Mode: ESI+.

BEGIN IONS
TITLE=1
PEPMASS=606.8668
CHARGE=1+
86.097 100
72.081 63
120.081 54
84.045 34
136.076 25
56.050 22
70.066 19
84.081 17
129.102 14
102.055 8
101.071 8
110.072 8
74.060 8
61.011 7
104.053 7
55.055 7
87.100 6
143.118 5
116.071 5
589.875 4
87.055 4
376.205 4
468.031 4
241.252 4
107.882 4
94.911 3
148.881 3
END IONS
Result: By mass alone: 143.118 C7H15N2O+, 136.076 C8H10NO+, 129.102 C6H13N2O+, 120.081 C8H10N+, 110.072 C5H8N3+, 102.055 C4H8NO2+, 101.071 C4H9N2O+, 86.097 C5H12N+, 84.081 C5H10N+, 84.045 C4H6NO+, 74.060 C3H8NO+, 72.081 C4H10N+, 70.066 C4H8N+, 56.050 C3H6N+, 55.055 C4H7+. Possible markers: 136.076 (tyrosine immonium), 120.081 (phenylalanine immonium), 86.097 (leucine or isoleucine immonium). It comes off at 318 s.

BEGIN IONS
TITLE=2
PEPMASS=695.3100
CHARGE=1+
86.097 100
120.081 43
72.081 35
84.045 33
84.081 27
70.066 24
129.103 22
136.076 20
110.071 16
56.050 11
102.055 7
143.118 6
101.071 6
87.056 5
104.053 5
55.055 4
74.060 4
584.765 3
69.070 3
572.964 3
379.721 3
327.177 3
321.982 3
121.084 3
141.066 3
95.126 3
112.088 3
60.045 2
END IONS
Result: Ranked ion formulas (unconfirmed): C27H47N6O15+ (score 0.08, explains 92%). By mass alone: 143.118 C7H15N2O+, 136.076 C8H10NO+, 129.103 C6H13N2O+, 120.081 C8H10N+, 110.071 C5H8N3+, 102.055 C4H8NO2+, 101.071 C4H9N2O+, 87.056 C3H7N2O+, 86.097 C5H12N+, 84.081 C5H10N+, 84.045 C4H6NO+, 72.081 C4H10N+, 70.066 C4H8N+, 56.050 C3H6N+. Possible markers: 136.076 (tyrosine immonium), 120.081 (phenylalanine immonium), 110.071 (histidine immonium). It comes off at 319 s.

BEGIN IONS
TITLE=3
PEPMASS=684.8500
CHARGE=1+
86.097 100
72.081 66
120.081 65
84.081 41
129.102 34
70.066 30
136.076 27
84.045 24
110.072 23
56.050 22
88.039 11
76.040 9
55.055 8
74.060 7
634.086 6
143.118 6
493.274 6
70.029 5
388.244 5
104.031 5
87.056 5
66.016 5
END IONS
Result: By mass alone: 143.118 C7H15N2O+, 136.076 C8H10NO+, 129.102 C6H13N2O+, 120.081 C8H10N+, 88.039 C3H6NO2+, 87.056 C3H7N2O+, 86.097 C5H12N+, 84.081 C5H10N+, 84.045 C4H6NO+, 76.040 C2H6NO2+, 74.060 C3H8NO+, 72.081 C4H10N+, 70.066 C4H8N+, 70.029 C3H4NO+, 56.050 C3H6N+, 55.055 C4H7+. Possible markers: 136.076 (tyrosine immonium), 120.081 (phenylalanine immonium), 86.097 (leucine or isoleucine immonium). It comes off at 329 s.

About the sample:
Source: Mus musculus
MS platform: Q Exactive
Study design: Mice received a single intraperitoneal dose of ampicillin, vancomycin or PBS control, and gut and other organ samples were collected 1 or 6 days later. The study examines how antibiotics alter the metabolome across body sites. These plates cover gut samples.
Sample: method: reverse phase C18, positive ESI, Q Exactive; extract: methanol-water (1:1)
Study: ABX 3D Mouse Plates 1-16
